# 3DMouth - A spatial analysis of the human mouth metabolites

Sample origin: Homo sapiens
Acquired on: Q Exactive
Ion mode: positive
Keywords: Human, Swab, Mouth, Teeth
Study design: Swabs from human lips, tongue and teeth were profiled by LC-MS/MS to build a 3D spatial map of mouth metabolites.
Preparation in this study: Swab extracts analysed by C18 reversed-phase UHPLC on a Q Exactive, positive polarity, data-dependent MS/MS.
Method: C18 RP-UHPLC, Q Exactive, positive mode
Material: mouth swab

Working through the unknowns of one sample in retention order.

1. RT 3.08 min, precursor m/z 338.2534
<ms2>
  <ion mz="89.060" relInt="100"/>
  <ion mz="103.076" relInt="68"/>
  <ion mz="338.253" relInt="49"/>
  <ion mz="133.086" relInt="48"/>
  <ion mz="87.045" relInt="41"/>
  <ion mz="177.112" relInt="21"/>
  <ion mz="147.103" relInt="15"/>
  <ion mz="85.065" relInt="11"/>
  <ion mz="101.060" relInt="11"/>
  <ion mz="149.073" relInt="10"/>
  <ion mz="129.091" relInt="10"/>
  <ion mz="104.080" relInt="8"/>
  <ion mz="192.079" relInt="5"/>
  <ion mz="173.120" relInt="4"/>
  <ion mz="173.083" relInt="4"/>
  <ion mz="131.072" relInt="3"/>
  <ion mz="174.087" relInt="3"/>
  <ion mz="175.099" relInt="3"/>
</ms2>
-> Best ion formula, uncertain: C16H36NO6+. Estimated probability 0.57.
Fragment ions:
- 338.253: precursor
- 177.112: C8H17O4+
- 173.120: C9H17O3+
- 147.103: C7H15O3+
- 129.091: C7H13O2+
- 103.076: C5H11O2+
- 101.060: C5H9O2+
- 89.060: C4H9O2+
- 87.045: C4H7O2+
- 85.065: C5H9O+
Chance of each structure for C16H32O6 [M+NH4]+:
- 13% C=CCOCCOCCOCCOCCOCCOC(C)C
- 9% C=CCOCCOCCOCCOCCOCCOCCC (in silico)
- 78% other

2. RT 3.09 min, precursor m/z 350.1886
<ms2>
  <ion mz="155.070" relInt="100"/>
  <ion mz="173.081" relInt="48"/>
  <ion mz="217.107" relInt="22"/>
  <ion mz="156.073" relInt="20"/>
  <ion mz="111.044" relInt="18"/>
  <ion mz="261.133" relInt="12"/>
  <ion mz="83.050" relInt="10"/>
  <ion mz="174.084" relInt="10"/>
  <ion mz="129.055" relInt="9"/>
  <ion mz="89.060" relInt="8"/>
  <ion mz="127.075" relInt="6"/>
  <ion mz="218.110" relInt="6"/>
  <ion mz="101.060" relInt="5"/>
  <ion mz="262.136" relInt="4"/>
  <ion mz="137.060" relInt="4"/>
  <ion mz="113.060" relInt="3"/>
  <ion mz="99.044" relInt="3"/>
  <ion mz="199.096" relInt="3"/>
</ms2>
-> Best ion formula, uncertain: C16H29O8+. The selected precursor is its M+1 isotope peak. Estimated probability 0.79.

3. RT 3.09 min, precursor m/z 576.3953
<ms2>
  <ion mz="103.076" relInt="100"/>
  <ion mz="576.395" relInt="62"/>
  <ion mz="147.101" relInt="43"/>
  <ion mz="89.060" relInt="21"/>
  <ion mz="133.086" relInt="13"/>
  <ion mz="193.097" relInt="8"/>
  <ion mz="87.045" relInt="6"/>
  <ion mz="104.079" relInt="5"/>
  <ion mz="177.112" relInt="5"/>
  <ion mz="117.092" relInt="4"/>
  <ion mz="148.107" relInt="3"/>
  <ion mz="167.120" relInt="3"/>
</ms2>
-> Likely formula C26H54O12 ([M+NH4]+, ion C26H58NO12+). Likely class: Organooxygen compounds. Estimated probability 0.76.
Fragment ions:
- 576.395: precursor
- 177.112: C8H17O4+
- 147.101: C7H15O3+
- 103.076: C5H11O2+
- 89.060: C4H9O2+
- 87.045: C4H7O2+
Chance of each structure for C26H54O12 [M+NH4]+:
- 47% COCCOCCOCCOCCOCCOCCOCCOCCOCCOCCOCCOC(C)C
- 10% CCCOCCOCCOCCOCCOCCOCCOCCOCCOCCOCCOCCOC
- 3% CCOCCOCCOCCOCCOCCOCCOCCOCCOCCOCCOCCOCC
- 40% other
